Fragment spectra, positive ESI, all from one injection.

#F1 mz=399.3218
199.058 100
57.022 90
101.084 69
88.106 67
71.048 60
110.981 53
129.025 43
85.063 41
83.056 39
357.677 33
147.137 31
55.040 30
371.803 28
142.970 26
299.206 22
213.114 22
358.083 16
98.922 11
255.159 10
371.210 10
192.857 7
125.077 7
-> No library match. No formula scored well. Retention 52.0 min.

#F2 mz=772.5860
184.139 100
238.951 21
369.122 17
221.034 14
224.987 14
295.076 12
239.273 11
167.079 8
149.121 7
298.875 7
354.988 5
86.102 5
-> Tentative composition C43H83NO8P+. Retention 52.0 min.

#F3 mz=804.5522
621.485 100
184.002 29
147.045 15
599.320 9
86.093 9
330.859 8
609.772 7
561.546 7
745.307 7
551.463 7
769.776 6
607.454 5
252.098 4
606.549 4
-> C44H80NNaO8P+; most likely C44H80NO8P as [M+Na]+. No structure assigned. Likely class: Glycerophospholipids. Retention 52.0 min.
Assigned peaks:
m/z 551.463 C32H64NaO5+

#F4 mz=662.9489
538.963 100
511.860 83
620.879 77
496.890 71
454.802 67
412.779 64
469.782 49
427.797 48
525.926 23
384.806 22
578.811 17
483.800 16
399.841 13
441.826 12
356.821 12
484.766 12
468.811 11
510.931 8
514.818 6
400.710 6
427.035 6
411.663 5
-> Likely inorganic or metal-containing ion. Retention 52.0 min.

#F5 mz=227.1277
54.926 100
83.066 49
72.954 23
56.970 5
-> Ion formula C12H19O4+; adduct and structure open. A better scan would help confirm this. Much of the strong signal is not assigned to this ion. Retention 52.1 min.

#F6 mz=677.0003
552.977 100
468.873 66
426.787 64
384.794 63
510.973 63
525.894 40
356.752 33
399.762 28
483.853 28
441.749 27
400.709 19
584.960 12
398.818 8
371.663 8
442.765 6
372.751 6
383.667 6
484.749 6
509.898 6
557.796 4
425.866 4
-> Likely inorganic or metal-containing ion. Retention 52.1 min.

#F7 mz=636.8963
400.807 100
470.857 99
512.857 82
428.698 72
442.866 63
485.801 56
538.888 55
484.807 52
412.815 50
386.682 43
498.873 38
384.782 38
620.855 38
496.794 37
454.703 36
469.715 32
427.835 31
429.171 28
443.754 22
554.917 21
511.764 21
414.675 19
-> Likely inorganic or metal-containing ion. Retention 52.1 min.

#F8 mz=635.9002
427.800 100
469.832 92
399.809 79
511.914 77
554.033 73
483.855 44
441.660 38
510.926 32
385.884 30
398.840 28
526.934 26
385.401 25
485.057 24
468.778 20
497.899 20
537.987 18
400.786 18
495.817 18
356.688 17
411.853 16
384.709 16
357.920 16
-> Likely inorganic or metal-containing ion. Retention 52.1 min.

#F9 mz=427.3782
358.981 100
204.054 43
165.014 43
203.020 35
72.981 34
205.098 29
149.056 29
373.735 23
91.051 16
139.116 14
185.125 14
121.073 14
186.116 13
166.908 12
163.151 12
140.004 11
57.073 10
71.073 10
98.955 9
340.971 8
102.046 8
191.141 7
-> Ion formula C26H51O4+; adduct and structure open. A better scan would help confirm this. Much of the strong signal is not assigned to this ion. Retention 52.1 min.

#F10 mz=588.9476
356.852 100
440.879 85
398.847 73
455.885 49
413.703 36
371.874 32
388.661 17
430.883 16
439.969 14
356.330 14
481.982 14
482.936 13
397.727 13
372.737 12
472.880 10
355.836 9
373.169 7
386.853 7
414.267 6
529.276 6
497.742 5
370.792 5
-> Likely inorganic or metal-containing ion. Retention 52.1 min.

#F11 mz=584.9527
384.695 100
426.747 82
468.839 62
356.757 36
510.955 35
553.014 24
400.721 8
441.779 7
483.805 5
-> Likely inorganic or metal-containing ion. Retention 52.1 min.

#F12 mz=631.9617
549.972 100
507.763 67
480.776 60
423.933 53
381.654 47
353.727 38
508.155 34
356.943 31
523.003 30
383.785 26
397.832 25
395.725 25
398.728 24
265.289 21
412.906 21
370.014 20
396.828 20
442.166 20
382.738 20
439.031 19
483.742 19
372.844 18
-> Likely inorganic or metal-containing ion. Retention 52.1 min.

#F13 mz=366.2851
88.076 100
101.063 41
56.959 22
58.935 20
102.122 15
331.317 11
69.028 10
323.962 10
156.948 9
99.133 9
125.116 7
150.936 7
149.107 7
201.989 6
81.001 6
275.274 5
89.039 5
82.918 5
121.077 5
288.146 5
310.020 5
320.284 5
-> Tentative composition C18H40NO6+. Retention 52.1 min.

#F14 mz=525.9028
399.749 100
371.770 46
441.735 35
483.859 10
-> Likely inorganic or metal-containing ion. Retention 52.1 min.

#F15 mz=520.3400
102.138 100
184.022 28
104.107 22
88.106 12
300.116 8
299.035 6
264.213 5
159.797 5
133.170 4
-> Tentative composition C26H51NO7P+. Much of the strong signal is not assigned to this ion. Retention 52.1 min.

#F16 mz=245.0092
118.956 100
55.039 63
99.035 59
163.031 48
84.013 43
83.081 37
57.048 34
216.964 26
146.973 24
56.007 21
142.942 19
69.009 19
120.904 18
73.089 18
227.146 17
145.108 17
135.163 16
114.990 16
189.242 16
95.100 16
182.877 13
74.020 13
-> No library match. No formula scored well. Retention 52.1 min.

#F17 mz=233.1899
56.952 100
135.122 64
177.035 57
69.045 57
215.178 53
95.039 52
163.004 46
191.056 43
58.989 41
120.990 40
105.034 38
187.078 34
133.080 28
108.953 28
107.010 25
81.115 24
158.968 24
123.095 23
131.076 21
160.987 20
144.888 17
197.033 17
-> Tentative composition C16H25O+. Much of the strong signal is not assigned to this ion. Retention 52.1 min.

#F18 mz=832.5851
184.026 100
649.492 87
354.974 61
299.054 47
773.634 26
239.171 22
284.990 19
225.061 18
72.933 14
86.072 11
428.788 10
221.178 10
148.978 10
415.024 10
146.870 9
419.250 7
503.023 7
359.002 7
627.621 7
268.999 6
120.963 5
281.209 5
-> Tentatively the lipid PC 38:4 (C46H84NO8P, [M+Na]+). This ion alone may not settle the call. Retention 52.1 min.

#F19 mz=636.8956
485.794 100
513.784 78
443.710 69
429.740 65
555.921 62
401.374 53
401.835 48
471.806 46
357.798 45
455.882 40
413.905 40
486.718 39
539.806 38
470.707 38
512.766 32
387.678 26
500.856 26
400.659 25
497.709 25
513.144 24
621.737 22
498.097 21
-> Likely inorganic or metal-containing ion. Retention 52.1 min.

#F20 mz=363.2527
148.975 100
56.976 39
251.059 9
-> Tentative composition C22H35O4+. A better scan would help confirm this. Much of the strong signal is not assigned to this ion. Retention 52.1 min.

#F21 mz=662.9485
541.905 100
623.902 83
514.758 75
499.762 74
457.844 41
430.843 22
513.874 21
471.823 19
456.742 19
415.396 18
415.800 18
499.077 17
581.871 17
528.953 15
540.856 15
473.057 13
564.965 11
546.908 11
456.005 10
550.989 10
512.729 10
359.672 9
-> Likely inorganic or metal-containing ion. Retention 52.1 min.

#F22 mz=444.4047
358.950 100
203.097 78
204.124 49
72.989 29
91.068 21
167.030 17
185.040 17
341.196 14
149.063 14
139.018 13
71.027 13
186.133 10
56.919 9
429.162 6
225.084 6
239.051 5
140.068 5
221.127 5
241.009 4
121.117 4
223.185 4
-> Tentative composition C26H54NO4+. Much of the strong signal is not assigned to this ion. Retention 52.1 min.

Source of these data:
Organism or sample type: Homo sapiens
Mass spectrometer: Orbitrap Eclipse
Method: MS/MS in quadrupole linear ion trap
Material: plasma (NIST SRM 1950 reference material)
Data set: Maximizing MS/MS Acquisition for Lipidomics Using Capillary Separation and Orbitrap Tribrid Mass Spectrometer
Keywords: lipidomics, nanoLC, tribrid instrument
